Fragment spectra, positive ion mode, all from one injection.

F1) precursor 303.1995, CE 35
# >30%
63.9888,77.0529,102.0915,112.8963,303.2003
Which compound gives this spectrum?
Ion formula probably C15H28NO5+. What was isolated is the M+1 isotope of that ion. Observed at 193 s.

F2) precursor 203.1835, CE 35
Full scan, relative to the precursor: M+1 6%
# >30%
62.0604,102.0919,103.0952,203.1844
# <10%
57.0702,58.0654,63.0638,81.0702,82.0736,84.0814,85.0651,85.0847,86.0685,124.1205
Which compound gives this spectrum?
The ion is C11H24NO2+. Class: Piperidines. What was isolated is the M+1 isotope of that ion. Observed at 194 s.

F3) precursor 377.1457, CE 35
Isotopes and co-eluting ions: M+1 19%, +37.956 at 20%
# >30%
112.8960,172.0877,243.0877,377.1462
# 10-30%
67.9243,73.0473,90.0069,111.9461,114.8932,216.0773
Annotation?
[M+H]+ of C17H20N4O6; best candidate, uncertain: Riboflavin, Cc1cc2nc3c(=O)[nH]c(=O)nc-3n(CC(O)C(O)C(O)CO)c2cc1C. Observed at 195 s.
Candidates for C17H20N4O6 [M+H]+, with the chance of each: Riboflavin, Cc1cc2nc3c(=O)[nH]c(=O)nc-3n(CC(O)C(O)C(O)CO)c2cc1C: 0.60; Cc1cc2nc(-c3nnco3)c(=O)n(CC(O)C(O)C(O)CO)c2cc1C: 0.10; Cc1cc2nc3[nH]c(=O)n(CC(O)C(O)C(O)CO)c(=O)c3nc2cc1C: 0.09; Cc1cccc2c1nc1c(=O)n(C)c(=O)nc-1n2CC(O)C(O)C(O)CO: 0.08; other: 0.13
Annotated peaks: 172.0877: C10H10N3+; 216.0773: C11H10N3O2+ (loss of C6H11NO4); 243.0877: C11H15O6+ (loss of C6H6N4); 377.1462: precursor

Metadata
Species: Vibrio cholerae
Acquired on: Thermo Fusion Orbitrap
Material: bacterial cells
Strain: N16961 background
Method: hilic pos
Sample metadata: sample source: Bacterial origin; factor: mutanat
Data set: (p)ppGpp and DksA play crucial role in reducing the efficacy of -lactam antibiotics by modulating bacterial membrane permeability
